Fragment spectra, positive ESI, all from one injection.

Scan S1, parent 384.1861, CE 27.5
55.0187 / 0.09 C3H3O+ | 61.0293 / 0.09 C2H5O2+ | 69.0343 / 0.38 C4H5O+ | 79.0548 / 0.11 C6H7+ | 81.0341 / 0.29 C5H5O+ | 85.0290 / 1.00 C4H5O2+ | 87.0082 / 0.56 C3H3O3+ | 91.0545 / 0.09 C7H7+ | 95.0860 / 0.14 C7H11+ | 97.0289 / 0.39 C5H5O2+ | 97.0652 / 0.12 C6H9O+ | 99.0445 / 0.14 C5H7O2+ | 105.0186 / 0.76 C3H5O4+ | 105.0703 / 0.11 C8H9+ | 107.0495 / 0.17 C7H7O+ | 109.0287 / 0.34 C6H5O2+ | 109.0650 / 0.07 C7H9O+ | 119.0494 / 0.11 C8H7O+ | 121.0287 / 0.12 C7H5O2+ | 123.0806 / 0.32 C8H11O+ | 127.0391 / 0.71 C6H7O3+ | 133.0646 / 0.08 C9H9O+ | 135.0441 / 0.12 C8H7O2+ | 145.0495 / 0.29 C6H9O4+ | 147.0439 / 0.27 C9H7O2+ | 151.0753 / 0.13 C9H11O2+ | 159.0291 / 0.15 C6H7O5+ | 218.0569 / 0.10 | 219.0651 / 0.09 | 221.0449 / 0.09 | 231.0500 / 0.18 | 237.0749 / 0.13 | 247.0600 / 0.70 | 265.0706 / 0.62 | 288.0584 / 0.11 | 367.1180 / 0.11
Result: Best ion formula, uncertain: C15H30NO10+. Estimated probability 0.84.

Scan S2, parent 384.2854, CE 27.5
55.0551 / 0.03 | 58.0660 / 0.04 | 67.0550 / 0.04 | 70.0659 / 0.29 C4H8N+ | 71.0499 / 0.02 | 72.0452 / 0.07 C3H6NO+ | 72.0816 / 0.27 C4H10N+ | 79.0550 / 0.04 C6H7+ | 81.0707 / 0.04 | 84.0814 / 0.10 C5H10N+ | 91.0548 / 0.07 C7H7+ | 93.0705 / 0.03 | 98.0965 / 0.02 | 100.0761 / 1.00 C5H10NO+ | 105.0703 / 0.04 | 107.0858 / 0.02 | 110.0968 / 0.23 C7H12N+ | 119.0858 / 0.02 | 120.0811 / 0.03 | 126.0913 / 0.03 | 127.1232 / 0.03 | 129.1021 / 0.02 | 131.0493 / 0.04 | 136.1120 / 0.03 | 165.0185 / 0.02 | 187.0029 / 0.03 | 187.1441 / 0.10 C9H19N2O2+ | 204.0293 / 0.05 | 205.0133 / 0.08 | 232.0246 / 0.04 | 252.1958 / 0.30 C15H26NO2+ | 280.1906 / 0.05 C16H26NO3+ | 303.0462 / 0.06 | 304.0531 / 0.04 | 324.0854 / 0.03 | 384.2851 / 0.83 C20H38N3O4+ precursor
Result: Best ion formula, uncertain: C20H38N3O4+. Estimated probability 0.60.

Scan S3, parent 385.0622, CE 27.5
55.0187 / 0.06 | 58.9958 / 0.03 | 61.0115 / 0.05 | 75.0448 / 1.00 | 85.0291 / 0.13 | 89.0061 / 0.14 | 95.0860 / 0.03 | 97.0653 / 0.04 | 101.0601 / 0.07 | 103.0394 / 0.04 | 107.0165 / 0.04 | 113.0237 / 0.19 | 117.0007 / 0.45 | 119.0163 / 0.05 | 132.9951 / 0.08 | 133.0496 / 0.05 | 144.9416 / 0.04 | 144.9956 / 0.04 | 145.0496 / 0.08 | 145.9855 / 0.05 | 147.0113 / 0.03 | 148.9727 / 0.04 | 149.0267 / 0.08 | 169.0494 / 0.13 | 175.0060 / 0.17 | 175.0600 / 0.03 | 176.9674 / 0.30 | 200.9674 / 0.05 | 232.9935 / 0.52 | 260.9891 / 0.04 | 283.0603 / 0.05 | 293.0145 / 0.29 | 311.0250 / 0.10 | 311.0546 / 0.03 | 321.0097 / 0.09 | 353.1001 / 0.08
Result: Small ions: 145.0496 C6H9O4+, 113.0237 C5H5O3+, 101.0601 C5H9O2+, 85.0291 C4H5O2+.

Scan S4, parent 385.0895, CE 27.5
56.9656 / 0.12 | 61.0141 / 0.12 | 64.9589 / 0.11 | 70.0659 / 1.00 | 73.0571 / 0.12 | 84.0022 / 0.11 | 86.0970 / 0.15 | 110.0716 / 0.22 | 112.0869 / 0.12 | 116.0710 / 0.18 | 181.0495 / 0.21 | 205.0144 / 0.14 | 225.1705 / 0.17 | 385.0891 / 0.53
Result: Small ions: 116.0710 C5H10NO2+, 112.0869 C5H10N3+, 110.0716 C5H8N3+, 86.0970 C5H12N+.

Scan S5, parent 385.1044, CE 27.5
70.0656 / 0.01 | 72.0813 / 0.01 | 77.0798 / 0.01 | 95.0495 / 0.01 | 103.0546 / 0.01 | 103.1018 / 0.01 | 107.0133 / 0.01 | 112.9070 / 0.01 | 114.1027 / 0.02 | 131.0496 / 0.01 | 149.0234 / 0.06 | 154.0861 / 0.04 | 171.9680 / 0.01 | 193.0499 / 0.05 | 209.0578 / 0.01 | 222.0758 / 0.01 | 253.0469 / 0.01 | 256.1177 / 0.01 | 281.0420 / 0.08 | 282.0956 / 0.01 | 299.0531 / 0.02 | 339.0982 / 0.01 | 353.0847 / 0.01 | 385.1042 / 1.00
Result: Small ions: 154.0861 C8H12NO2+, 114.1027 C5H12N3+, 103.0546 C8H7+, 95.0495 C6H7O+, 72.0813 C4H10N+, 70.0656 C4H8N+.

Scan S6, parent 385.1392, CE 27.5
68.9979 / 0.04 | 81.0341 / 0.05 C5H5O+ | 100.0760 / 0.10 C5H10NO+ | 103.0546 / 0.17 C8H7+ | 107.0130 / 0.06 | 114.0550 / 0.05 C5H8NO2+ | 131.0493 / 0.44 C9H7O+ | 188.0340 / 0.12 C10H6NO3+ | 189.0293 / 0.07 C9H5N2O3+ | 193.0127 / 0.04 C9H5O5+ | 203.0447 / 0.07 C10H7N2O3+ | 204.0291 / 0.08 C10H6NO4+ | 205.0134 / 0.04 | 206.0448 / 0.35 C10H8NO4+ | 207.0405 / 0.09 C9H7N2O4+ | 208.0603 / 0.06 C10H10NO4+ | 210.0912 / 0.05 C14H12NO+ | 214.0130 / 0.06 | 221.0090 / 0.08 | 221.0577 / 0.10 | 222.0110 / 0.05 | 231.0406 / 0.15 C11H7N2O4+ | 232.0239 / 0.66 C11H6NO5+ | 249.0507 / 0.24 C11H9N2O5+ | 252.1956 / 0.05 | 265.0974 / 0.04 C16H13N2O2+ | 290.0811 / 0.15 C18H12NO3+ (loss of C2H9NO3) | 292.0976 / 0.17 C18H14NO3+ (loss of C2H7NO3) | 293.0923 / 0.08 C17H13N2O3+ (loss of C3H8O3) | 307.1068 / 0.10 | 308.0923 / 0.04 C18H14NO4+ (loss of C2H7NO2) | 318.0760 / 0.13 C19H12NO4+ (loss of CH9NO2) | 335.1024 / 1.00 C19H15N2O4+ (loss of CH6O2) | 336.1063 / 0.07 | 368.0439 / 0.08 | 368.1502 / 0.08
Result: Likely formula C20H20N2O6 ([M+H]+, ion C20H21N2O6+). Estimated probability 0.85.

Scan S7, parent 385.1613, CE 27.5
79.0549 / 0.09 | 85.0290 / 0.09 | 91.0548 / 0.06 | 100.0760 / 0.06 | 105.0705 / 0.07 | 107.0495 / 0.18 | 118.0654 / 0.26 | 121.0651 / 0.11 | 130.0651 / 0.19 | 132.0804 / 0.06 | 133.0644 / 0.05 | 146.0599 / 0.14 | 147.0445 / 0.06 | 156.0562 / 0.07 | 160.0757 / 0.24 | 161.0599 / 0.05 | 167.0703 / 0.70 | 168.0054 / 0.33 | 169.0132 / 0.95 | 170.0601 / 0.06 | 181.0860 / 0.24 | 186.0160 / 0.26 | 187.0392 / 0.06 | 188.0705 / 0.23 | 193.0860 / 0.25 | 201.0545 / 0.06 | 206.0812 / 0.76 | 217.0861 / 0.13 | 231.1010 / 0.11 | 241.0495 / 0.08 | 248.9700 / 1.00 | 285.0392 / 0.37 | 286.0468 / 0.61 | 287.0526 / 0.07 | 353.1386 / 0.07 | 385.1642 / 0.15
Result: Small ions: 156.0562 C9H6N3+, 132.0804 C9H10N+, 130.0651 C9H8N+, 121.0651 C8H9O+, 118.0654 C8H8N+, 107.0495 C7H7O+, 105.0705 C8H9+, 100.0760 C5H10NO+, 91.0548 C7H7+, 85.0290 C4H5O2+, 79.0549 C6H7+.

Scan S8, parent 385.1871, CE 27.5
55.0299 / 0.04 C2H3N2+ | 60.0565 / 0.05 | 70.0657 / 0.02 | 72.0815 / 0.43 C4H10N+ | 97.0765 / 0.22 C5H9N2+ | 103.0547 / 0.08 C8H7+ | 114.1028 / 1.00 C5H12N3+ | 131.0492 / 0.21 C9H7O+ | 180.0291 / 0.05 C8H6NO4+ | 188.0340 / 0.04 | 189.0296 / 0.02 | 201.0543 / 0.03 | 203.0458 / 0.04 | 204.0296 / 0.03 | 206.0448 / 0.12 C10H8NO4+ | 207.0397 / 0.03 | 220.0599 / 0.06 C11H10NO4+ | 221.0561 / 0.04 | 222.0761 / 0.18 C11H12NO4+ | 231.0401 / 0.04 C11H7N2O4+ | 232.0240 / 0.24 | 249.0504 / 0.08 | 282.0601 / 0.02 | 290.0807 / 0.05 | 292.0963 / 0.05 C18H14NO3+ (loss of C2H11N3O) | 293.0934 / 0.02 | 307.1070 / 0.03 | 318.0764 / 0.04 | 326.1384 / 0.18 C19H20NO4+ (loss of CH5N3) | 335.1024 / 0.31 | 368.1586 / 0.03 | 385.1870 / 0.37 C20H25N4O4+ precursor
Result: Best ion formula, uncertain: C20H25N4O4+. Estimated probability 0.63.

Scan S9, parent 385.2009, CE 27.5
55.0552 / 0.14 C4H7+ | 57.0707 / 0.09 C4H9+ | 67.0551 / 0.07 C5H7+ | 68.9979 / 0.05 C3HO2+ | 69.0707 / 0.11 C5H9+ | 70.0658 / 0.05 | 72.0816 / 0.06 | 79.0548 / 0.05 C6H7+ | 81.0705 / 0.07 C6H9+ | 83.0861 / 0.08 C6H11+ | 91.0548 / 0.08 C7H7+ | 93.0704 / 0.06 C7H9+ | 95.0496 / 0.04 C6H7O+ | 95.0861 / 0.07 C7H11+ | 97.1016 / 0.07 C7H13+ | 103.0546 / 0.13 C8H7+ | 105.0698 / 0.08 C8H9+ | 107.0131 / 0.06 | 107.0495 / 0.05 C7H7O+ | 112.0761 / 0.09 | 113.0794 / 0.06 | 114.1029 / 0.14 | 121.0290 / 0.04 C7H5O2+ | 123.0444 / 0.06 C7H7O2+ | 127.0993 / 0.05 | 131.0493 / 0.24 C9H7O+ | 139.0390 / 0.05 C7H7O3+ | 167.0341 / 0.06 C8H7O4+ | 217.1214 / 0.07 | 235.1322 / 0.08 C14H19O3+ | 253.1433 / 0.15 C14H21O4+ | 281.1381 / 1.00 C15H21O5+ | 282.1420 / 0.05 | 299.1488 / 0.25 | 353.1478 / 0.06 | 385.2043 / 0.20 C23H29O5+ precursor
Result: Best ion formula, uncertain: C23H29O5+. Estimated probability 0.82.

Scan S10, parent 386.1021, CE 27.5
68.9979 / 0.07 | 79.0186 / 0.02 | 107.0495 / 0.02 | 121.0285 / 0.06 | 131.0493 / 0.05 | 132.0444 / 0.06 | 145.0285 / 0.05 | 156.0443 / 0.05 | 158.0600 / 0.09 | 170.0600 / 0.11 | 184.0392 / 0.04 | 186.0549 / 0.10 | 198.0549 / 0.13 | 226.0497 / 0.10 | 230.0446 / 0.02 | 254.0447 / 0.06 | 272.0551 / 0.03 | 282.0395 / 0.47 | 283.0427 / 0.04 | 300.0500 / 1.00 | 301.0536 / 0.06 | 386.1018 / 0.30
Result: Ranked ion formulas (unconfirmed): C20H17FNO6+ 0.10.

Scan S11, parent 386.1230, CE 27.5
53.0393 / 0.07 C4H5+ | 81.0341 / 0.19 C5H5O+ | 121.0284 / 0.06 C7H5O2+ | 149.0232 / 0.04 C8H5O3+ | 167.0338 / 0.20 C8H7O4+ | 177.0178 / 0.14 C9H5O4+ | 195.0287 / 1.00 C9H7O5+ | 196.0322 / 0.03 | 203.0343 / 0.02 | 205.0129 / 0.58 | 222.0395 / 0.02 | 223.0235 / 0.46 C10H7O6+ | 233.0078 / 0.28 | 237.0387 / 0.03 | 250.0344 / 0.63 C11H8NO6+ | 251.0379 / 0.03 | 253.0859 / 0.06 C16H13O3+ | 255.0497 / 0.06 C11H11O7+ | 265.0341 / 0.31 C12H9O7+ | 268.0450 / 0.02 | 281.0804 / 0.14 C17H13O4+ | 309.0753 / 0.21 C18H13O5+ (loss of C2H7NO2) | 326.1019 / 0.50 C18H16NO5+ (loss of C2H4O2) | 327.1044 / 0.03 | 341.1016 / 0.08 C19H17O6+ (loss of CH3NO) | 369.0967 / 0.07 C20H17O7+ (loss of NH3)
Result: Likely formula C20H19NO7 ([M+H]+, ion C20H20NO7+). Estimated probability 0.83.

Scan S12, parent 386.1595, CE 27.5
68.9978 / 0.03 | 70.0659 / 0.07 | 121.0285 / 1.00 C7H5O2+ | 122.0317 / 0.02 | 130.0863 / 0.03 | 148.9974 / 0.08 | 163.0389 / 0.07 C9H7O3+ | 176.9923 / 0.11 | 239.0699 / 0.03 | 257.0805 / 0.12 C15H13O4+ | 330.9947 / 0.03
Result: Likely formula C21H20O6 ([M+NH4]+, ion C21H24NO6+). Estimated probability 0.74.

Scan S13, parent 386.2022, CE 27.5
55.0551 / 0.20 C4H7+ | 57.0345 / 0.14 C3H5O+ | 58.0659 / 0.14 | 59.0500 / 0.34 C3H7O+ | 69.0343 / 0.38 C4H5O+ | 70.0659 / 1.00 | 72.0816 / 0.41 | 81.0342 / 0.29 C5H5O+ | 83.0496 / 0.14 C5H7O+ | 84.0451 / 0.13 | 84.0814 / 0.27 | 85.0291 / 0.68 C4H5O2+ | 86.0971 / 0.59 | 87.0446 / 0.28 C4H7O2+ | 89.0603 / 0.35 C4H9O2+ | 97.0289 / 0.33 C5H5O2+ | 100.1126 / 0.48 | 115.0391 / 0.18 C5H7O3+ | 116.0708 / 0.15 | 117.0910 / 0.15 C6H13O2+ | 119.0496 / 0.13 C8H7O+ | 121.0288 / 0.16 C7H5O2+ | 127.0391 / 0.25 C6H7O3+ | 133.0499 / 0.18 C5H9O4+ | 145.0498 / 0.19 C6H9O4+ | 147.0439 / 0.23 C9H7O2+ | 151.0759 / 0.21 C9H11O2+ | 163.1120 / 0.29 C11H15O+ | 193.1425 / 0.23 | 224.0962 / 0.19 | 248.0632 / 0.15 | 265.0710 / 0.15 | 266.0722 / 0.25 | 328.1954 / 0.25 | 343.0144 / 0.18 | 343.1366 / 0.65
Result: Best ion formula, uncertain: C15H32NO10+. Estimated probability 0.60.

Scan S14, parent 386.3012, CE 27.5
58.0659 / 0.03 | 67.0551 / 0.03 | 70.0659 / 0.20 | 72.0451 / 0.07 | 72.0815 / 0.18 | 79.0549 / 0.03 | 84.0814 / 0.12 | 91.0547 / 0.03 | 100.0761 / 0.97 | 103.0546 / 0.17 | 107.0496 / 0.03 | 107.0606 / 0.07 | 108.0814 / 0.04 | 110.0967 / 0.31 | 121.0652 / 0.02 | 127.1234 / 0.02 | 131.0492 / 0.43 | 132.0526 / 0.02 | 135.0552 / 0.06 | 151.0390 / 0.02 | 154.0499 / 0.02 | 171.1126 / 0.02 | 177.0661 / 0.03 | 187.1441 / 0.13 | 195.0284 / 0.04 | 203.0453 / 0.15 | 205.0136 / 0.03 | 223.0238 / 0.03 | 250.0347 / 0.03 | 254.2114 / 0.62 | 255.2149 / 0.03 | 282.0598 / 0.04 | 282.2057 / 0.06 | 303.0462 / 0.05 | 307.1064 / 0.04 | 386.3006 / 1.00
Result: Small ions: 110.0967 C7H12N+, 107.0606 C6H7N2+, 103.0546 C8H7+, 100.0761 C5H10NO+, 84.0814 C5H10N+.

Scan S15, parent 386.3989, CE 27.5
55.0550 / 0.01 | 57.0707 / 0.09 C4H9+ | 58.0660 / 0.05 C3H8N+ | 67.0548 / 0.01 | 69.0878 / 0.01 | 69.0918 / 0.02 | 71.0863 / 0.04 C5H11+ | 72.0815 / 0.19 C4H10N+ | 79.0549 / 0.01 | 81.0706 / 0.02 C6H9+ | 85.1018 / 0.01 | 87.0446 / 0.01 | 91.0548 / 0.01 | 93.0703 / 0.02 C7H9+ | 95.0497 / 0.01 | 95.0860 / 0.01 C7H11+ | 105.0701 / 0.01 | 107.0860 / 0.01 | 109.0650 / 0.01 | 109.1017 / 0.01 | 119.0856 / 0.01 | 145.1012 / 0.01 | 151.0752 / 0.01 | 154.0622 / 0.01 | 156.1746 / 0.08 C10H22N+ | 167.0703 / 0.01 | 170.1908 / 0.03 C11H24N+ | 195.0648 / 0.01 | 197.0806 / 0.08 | 212.2372 / 0.06 C14H30N+ | 226.2527 / 0.02 C15H32N+ | 235.0960 / 0.01 | 274.2739 / 0.01 | 324.3622 / 0.26 C22H46N+ (loss of C2H6O2) | 325.3656 / 0.02 | 386.3989 / 1.00 C24H52NO2+ precursor
Result: Likely formula C24H51NO2 ([M+H]+, ion C24H52NO2+). Estimated probability 0.82.

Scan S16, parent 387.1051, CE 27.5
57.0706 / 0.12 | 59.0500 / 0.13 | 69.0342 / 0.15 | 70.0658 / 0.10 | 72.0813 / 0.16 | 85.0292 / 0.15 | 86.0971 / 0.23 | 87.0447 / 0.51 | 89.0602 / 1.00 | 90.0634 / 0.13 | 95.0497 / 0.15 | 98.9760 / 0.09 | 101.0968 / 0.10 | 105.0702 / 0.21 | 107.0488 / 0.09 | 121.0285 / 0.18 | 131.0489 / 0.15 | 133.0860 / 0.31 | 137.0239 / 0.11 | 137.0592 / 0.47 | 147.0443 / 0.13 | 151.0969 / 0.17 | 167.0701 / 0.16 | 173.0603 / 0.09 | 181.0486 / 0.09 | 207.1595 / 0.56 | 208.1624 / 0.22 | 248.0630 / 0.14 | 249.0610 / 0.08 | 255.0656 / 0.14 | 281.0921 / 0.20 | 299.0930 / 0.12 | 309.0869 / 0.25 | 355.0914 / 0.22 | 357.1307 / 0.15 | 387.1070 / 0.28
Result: Small ions: 151.0969 C6H15O4+, 133.0860 C6H13O3+, 105.0702 C8H9+, 101.0968 C6H13O+, 95.0497 C6H7O+, 89.0602 C4H9O2+, 87.0447 C4H7O2+, 86.0971 C5H12N+, 72.0813 C4H10N+.

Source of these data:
Species named by the depositors: Scutellaria barbata
MS platform: Q Exactive
Data set: Reference metabolome of Scutellaria barbata, several tissues, redundant spectra removed
